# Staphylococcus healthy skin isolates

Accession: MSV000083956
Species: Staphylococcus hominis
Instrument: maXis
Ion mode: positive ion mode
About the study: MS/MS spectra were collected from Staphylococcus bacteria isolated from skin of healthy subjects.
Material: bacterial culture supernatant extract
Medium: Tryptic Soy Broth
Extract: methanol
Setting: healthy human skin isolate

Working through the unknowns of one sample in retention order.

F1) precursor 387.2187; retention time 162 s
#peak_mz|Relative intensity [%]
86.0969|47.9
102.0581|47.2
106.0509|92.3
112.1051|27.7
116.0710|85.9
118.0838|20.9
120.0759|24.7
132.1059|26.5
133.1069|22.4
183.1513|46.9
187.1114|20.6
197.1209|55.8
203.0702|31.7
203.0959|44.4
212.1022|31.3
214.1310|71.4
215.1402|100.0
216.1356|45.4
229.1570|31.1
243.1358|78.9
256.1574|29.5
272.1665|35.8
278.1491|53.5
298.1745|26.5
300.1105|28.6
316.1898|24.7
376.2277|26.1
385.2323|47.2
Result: Low-mass fragments fit 116.0710 C5H10NO2+, 86.0969 C5H12N+. Possible markers: 86.0969 (leucine or isoleucine immonium).

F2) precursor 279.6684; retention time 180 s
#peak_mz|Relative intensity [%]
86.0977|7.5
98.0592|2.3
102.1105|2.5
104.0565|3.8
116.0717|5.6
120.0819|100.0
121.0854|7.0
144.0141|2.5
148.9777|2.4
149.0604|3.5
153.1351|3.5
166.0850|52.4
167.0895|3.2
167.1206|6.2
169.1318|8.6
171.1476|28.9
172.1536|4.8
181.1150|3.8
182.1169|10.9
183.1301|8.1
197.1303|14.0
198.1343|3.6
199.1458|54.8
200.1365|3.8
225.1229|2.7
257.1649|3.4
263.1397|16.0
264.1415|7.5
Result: Not annotated.

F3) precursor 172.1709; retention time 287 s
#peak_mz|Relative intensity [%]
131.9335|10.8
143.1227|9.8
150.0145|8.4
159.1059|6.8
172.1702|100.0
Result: Ion formula probably C10H22NO+. A better scan would help confirm this.

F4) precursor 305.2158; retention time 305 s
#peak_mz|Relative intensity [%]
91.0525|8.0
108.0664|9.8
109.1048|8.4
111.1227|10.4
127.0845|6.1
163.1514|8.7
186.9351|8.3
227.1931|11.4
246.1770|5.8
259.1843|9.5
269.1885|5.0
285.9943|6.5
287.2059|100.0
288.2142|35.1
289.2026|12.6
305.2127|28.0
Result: Neutral losses: H2O to 287.2059. Tentative formulas, best first: C16H33O3S+ (35% of fragment height).

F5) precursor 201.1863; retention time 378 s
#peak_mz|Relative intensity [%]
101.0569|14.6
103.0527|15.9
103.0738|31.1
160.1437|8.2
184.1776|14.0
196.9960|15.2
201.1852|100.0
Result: Ion formula C12H25O2+; adduct and structure open. A better scan would help confirm this.
